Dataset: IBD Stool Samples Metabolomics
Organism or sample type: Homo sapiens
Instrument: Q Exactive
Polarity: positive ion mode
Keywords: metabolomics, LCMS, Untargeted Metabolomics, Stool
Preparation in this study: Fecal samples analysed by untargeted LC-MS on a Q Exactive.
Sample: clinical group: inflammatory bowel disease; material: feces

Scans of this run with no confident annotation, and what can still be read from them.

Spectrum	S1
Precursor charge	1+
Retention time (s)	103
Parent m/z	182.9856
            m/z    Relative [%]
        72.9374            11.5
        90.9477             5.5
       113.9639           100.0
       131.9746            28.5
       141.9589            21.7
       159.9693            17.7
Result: Reads as inorganic or metal-containing ion.

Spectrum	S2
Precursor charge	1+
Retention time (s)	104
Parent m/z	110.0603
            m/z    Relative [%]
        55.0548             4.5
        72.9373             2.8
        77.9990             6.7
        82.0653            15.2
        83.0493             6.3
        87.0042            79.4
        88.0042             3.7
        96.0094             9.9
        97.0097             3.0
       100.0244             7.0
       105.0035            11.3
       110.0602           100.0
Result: Best ion formula, uncertain: C6H8NO+. A better scan would help confirm this.

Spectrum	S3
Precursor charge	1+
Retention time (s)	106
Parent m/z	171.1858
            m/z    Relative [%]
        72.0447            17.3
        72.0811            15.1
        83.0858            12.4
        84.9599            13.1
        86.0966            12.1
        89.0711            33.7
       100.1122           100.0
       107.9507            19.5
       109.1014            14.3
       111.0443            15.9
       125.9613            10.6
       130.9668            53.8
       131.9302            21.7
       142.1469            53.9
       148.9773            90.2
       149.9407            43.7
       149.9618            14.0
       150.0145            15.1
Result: The ion is C10H23N2+. A better scan would help confirm this. Much of the strong signal is not assigned to this ion.

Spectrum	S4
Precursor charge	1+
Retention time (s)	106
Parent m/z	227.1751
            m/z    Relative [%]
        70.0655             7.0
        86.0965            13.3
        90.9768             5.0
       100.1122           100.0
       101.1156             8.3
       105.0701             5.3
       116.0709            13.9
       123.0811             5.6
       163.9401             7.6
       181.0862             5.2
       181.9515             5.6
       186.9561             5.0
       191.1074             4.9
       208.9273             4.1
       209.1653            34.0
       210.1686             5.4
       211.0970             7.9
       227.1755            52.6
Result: Ion C12H23N2O2+, likely [M+H]+ of C12H22N2O2; structure open.
Possible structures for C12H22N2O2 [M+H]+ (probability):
- 1,8-diazacyclotetradecane-2,7-dione, O=C1CCCCC(=O)NCCCCCCN1 0.06
- Cyclo(L-leucyl-leucyl), CC(C)CC1NC(=O)C(CC(C)C)NC1=O 0.05
- something else 0.89
Peak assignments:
- 227.1755 C12H23N2O2+ (precursor)
- 209.1653 C12H21N2O+ (loss of H2O)
- 123.0811 C8H11O+
- 116.0709 C5H10NO2+
- 105.0701 C8H9+
- 100.1122 C6H14N+
- 86.0965 C5H12N+
- 70.0655 C4H8N+

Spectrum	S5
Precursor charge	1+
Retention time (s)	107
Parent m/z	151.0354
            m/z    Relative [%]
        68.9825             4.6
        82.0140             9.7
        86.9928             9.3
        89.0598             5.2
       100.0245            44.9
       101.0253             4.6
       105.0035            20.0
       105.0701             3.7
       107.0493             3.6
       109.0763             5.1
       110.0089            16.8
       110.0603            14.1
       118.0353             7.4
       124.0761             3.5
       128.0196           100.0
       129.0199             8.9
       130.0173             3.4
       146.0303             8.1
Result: Reads as magnesium adduct ion (MgC5H7N2O2+).

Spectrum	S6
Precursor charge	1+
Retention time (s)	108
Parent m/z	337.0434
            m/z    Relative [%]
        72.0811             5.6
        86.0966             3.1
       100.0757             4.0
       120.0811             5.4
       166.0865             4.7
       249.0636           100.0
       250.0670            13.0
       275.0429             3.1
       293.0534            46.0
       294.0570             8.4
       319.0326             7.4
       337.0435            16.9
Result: Ion C15H10N2NaO6+, likely [M+Na]+ of C15H10N2O6; structure open. This ion alone may not settle the call.
Peak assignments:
- 337.0435 C15H10N2NaO6+ (precursor)
- 319.0326 C15H8N2NaO5+ (loss of H2O)
- 293.0534 C14H10N2NaO4+ (loss of CO2)
- 249.0636 C13H10N2NaO2+ (loss of C2O4)

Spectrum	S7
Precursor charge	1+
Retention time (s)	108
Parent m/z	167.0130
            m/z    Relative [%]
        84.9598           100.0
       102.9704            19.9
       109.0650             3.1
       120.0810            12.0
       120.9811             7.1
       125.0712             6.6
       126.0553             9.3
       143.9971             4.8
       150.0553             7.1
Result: Reads as calcium adduct ion (CaC5H7N2O2+).

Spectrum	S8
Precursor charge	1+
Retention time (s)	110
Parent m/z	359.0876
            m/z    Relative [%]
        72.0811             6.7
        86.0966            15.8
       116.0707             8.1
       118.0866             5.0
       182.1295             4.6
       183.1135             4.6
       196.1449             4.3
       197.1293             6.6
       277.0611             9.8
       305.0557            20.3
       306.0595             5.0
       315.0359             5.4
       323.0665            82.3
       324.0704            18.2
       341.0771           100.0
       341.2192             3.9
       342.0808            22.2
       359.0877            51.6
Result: Losses from the precursor: H2O to 341.0771, 2 H2O to 323.0665, 3 H2O to 305.0557. Fragments with one fitting formula: 116.0707 C5H10NO2+, 86.0966 C5H12N+, 72.0811 C4H10N+. Formula candidates: C18H16FN2O3S+ 0.48. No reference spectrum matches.

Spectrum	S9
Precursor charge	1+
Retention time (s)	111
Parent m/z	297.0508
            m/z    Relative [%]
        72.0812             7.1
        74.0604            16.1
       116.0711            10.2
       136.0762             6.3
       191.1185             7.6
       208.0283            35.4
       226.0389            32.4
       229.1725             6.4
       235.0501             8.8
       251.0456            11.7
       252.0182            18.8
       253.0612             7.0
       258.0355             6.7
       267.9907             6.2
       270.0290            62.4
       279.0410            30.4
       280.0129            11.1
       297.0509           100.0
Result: The ion is C15H9N2O5+. This ion alone may not settle the call.

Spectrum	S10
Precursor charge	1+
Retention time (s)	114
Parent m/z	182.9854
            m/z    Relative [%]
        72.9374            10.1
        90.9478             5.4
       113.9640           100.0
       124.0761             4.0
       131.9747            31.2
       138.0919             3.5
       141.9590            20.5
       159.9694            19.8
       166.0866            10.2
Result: Reads as inorganic or metal-containing ion.

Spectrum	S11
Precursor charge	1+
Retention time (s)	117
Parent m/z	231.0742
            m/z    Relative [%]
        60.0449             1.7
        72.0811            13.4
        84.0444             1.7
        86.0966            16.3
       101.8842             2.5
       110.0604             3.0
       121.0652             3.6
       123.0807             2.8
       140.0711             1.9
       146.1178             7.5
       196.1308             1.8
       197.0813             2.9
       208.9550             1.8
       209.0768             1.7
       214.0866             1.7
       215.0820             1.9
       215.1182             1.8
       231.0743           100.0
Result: Fragments with one fitting formula: 140.0711 C7H10NO2+, 123.0807 C8H11O+, 121.0652 C8H9O+, 110.0604 C6H8NO+, 84.0444 C4H6NO+, 72.0811 C4H10N+, 60.0449 C2H6NO+. No confident formula. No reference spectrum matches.

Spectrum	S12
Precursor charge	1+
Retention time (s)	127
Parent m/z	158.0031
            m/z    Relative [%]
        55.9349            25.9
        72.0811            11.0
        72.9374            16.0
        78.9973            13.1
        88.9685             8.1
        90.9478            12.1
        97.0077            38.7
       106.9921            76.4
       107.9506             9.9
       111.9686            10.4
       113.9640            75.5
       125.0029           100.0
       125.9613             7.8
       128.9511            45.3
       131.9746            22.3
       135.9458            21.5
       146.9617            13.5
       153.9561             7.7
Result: Reads as iron adduct ion (FeC5H10O2+). A better scan would help confirm this.

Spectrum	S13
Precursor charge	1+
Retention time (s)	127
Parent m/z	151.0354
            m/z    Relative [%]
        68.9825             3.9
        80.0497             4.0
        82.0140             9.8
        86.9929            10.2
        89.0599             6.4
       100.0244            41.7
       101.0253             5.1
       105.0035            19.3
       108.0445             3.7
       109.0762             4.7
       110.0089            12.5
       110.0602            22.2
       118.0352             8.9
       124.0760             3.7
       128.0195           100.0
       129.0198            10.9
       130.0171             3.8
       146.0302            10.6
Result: Reads as magnesium adduct ion (MgC5H7N2O2+). A better scan would help confirm this.

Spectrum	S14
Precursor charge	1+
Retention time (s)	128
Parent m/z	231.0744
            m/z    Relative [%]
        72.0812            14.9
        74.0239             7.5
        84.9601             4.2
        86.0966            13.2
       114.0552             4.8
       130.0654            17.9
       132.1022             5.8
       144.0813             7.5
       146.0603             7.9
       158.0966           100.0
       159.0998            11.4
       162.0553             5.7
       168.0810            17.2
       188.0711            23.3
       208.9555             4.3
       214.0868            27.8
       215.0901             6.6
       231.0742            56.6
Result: Fragments with one fitting formula: 130.0654 C9H8N+, 74.0239 C2H4NO2+, 72.0812 C4H10N+. No confident formula. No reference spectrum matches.

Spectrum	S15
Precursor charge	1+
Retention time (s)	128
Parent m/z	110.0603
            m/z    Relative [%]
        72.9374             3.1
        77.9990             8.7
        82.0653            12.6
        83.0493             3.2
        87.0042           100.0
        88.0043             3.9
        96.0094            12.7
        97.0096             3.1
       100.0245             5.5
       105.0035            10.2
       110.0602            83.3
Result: The ion is C6H8NO+. A better scan would help confirm this. Much of the strong signal is not assigned to this ion.

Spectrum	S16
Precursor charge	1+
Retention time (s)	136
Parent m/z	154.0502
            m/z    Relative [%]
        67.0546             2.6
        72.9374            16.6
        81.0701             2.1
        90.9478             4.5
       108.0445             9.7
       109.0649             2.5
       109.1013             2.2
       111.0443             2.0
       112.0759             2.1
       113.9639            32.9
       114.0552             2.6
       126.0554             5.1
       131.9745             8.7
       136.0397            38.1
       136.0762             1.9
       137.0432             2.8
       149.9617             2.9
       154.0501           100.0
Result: The ion is C7H8NO3+. Possibly formed in the source.

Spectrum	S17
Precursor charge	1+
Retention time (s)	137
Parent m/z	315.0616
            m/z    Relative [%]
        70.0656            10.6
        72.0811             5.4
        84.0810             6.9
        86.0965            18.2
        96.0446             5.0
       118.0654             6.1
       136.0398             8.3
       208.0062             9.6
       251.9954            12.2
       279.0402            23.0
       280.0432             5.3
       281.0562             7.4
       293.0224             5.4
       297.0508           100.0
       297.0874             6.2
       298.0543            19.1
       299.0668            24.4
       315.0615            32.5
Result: Ion C15H11N2O6+, likely [M+H]+ of C15H10N2O6; structure open. A better scan would help confirm this.
Peak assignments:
- 315.0615 C15H11N2O6+ (precursor)
- 297.0508 C15H9N2O5+ (loss of H2O)
- 136.0398 C7H6NO2+
- 96.0446 C5H6NO+

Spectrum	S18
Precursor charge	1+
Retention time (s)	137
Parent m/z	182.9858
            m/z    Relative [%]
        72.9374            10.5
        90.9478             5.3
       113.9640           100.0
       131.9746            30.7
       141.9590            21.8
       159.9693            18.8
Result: Reads as inorganic or metal-containing ion.

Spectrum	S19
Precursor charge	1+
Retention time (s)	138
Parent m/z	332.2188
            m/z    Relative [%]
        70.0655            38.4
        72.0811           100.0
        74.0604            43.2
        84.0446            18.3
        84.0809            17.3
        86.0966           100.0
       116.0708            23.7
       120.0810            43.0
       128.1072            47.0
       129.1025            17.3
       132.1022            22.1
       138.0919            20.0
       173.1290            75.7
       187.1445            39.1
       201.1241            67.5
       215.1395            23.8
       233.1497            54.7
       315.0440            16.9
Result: Ion C15H30N3O5+, likely [M+H]+ of C15H29N3O5; structure open.
Possible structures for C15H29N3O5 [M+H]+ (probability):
- Leu-Thr-Val, CC(C)CC(N)C(=O)NC(C(=O)NC(C(=O)O)C(C)C)C(C)O 0.07
- Val-Thr-Leu, CC(C)CC(NC(=O)C(NC(=O)C(N)C(C)C)C(C)O)C(=O)O 0.07
- something else 0.86
Peak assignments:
- 233.1497 C10H21N2O4+ (loss of C5H9NO)
- 215.1395 C10H19N2O3+
- 201.1241 C9H17N2O3+
- 187.1445 C9H19N2O2+
- 173.1290 C8H17N2O2+
- 138.0919 C8H12NO+
- 132.1022 C6H14NO2+
- 129.1025 C6H13N2O+
- 128.1072 C7H14NO+
- 120.0810 C8H10N+
- 116.0708 C5H10NO2+
- 86.0966 C5H12N+
- 84.0809 C5H10N+
- 84.0446 C4H6NO+
- 74.0604 C3H8NO+
- 72.0811 C4H10N+
- 70.0655 C4H8N+

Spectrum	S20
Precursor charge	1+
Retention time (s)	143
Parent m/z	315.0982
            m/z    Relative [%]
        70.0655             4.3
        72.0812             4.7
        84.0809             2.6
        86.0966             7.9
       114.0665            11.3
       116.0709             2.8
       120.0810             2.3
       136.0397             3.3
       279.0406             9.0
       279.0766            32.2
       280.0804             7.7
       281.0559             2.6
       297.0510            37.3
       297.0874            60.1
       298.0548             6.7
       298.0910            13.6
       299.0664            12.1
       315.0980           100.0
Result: Ion C16H15N2O5+, likely [M+H]+ of C16H14N2O5; structure open.
Peak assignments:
- 315.0980 C16H15N2O5+ (precursor)
- 299.0664 C15H11N2O5+ (loss of CH4)
- 297.0874 C16H13N2O4+ (loss of H2O)
- 281.0559 C15H9N2O4+ (loss of CH6O)
- 279.0766 C16H11N2O3+ (loss of 2 H2O)
- 136.0397 C7H6NO2+
- 70.0655 C4H8N+

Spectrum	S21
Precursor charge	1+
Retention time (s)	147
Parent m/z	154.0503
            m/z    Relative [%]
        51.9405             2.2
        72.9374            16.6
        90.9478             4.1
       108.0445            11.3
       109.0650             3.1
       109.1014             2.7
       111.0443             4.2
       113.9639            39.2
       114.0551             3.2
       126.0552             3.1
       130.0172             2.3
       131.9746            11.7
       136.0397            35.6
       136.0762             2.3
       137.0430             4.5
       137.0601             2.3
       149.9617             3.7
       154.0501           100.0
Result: Ion C7H8NO3+, likely [M+H]+ of C7H7NO3; structure open.

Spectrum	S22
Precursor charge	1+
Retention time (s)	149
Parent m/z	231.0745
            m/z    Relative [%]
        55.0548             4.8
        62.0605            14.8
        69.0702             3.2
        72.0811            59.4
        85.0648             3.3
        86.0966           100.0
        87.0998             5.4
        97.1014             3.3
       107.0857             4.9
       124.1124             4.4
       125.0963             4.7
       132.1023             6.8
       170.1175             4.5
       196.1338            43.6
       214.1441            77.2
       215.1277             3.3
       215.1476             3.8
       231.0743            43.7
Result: The ion is C10H12N2NaO3+. This ion alone may not settle the call.

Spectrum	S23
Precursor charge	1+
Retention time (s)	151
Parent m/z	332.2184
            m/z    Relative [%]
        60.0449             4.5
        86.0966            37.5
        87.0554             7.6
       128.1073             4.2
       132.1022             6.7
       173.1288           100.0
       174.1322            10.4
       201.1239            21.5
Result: [M+H]+ of C15H29N3O5; a weak lead is Ser-Ile-Leu, CCC(C)C(NC(=O)C(N)CO)C(=O)NC(CC(C)C)C(=O)O or something close to it. Class: Carboxylic acids and derivatives.
Possible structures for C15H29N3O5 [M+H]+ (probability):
- Ser-Ile-Ile, CCC(C)C(NC(=O)C(NC(=O)C(N)CO)C(C)CC)C(=O)O 0.16
- Ser-Ile-Leu, CCC(C)C(NC(=O)C(N)CO)C(=O)NC(CC(C)C)C(=O)O 0.10
- Ser-Leu-Leu, CC(C)CC(NC(=O)C(CC(C)C)NC(=O)C(N)CO)C(=O)O 0.04
- Ser-Leu-Ile, CCC(C)C(NC(=O)C(CC(C)C)NC(=O)C(N)CO)C(=O)O 0.04
- something else 0.66
Peak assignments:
- 201.1239 C9H17N2O3+
- 173.1288 C8H17N2O2+
- 132.1022 C6H14NO2+
- 128.1073 C7H14NO+
- 87.0554 C3H7N2O+
- 86.0966 C5H12N+
- 60.0449 C2H6NO+

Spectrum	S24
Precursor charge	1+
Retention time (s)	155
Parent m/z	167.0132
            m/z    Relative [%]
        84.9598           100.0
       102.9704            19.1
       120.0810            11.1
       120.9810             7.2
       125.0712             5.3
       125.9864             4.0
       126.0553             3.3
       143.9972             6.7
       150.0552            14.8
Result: Reads as calcium adduct ion (CaC5H7N2O2+).

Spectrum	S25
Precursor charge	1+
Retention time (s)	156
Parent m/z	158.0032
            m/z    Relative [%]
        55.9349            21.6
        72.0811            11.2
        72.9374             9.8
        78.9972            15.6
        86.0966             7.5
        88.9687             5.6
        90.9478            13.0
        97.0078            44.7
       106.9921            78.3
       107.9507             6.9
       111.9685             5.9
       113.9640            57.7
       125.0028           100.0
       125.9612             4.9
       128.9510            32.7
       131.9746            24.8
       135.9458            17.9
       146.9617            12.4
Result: No confident formula. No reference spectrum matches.
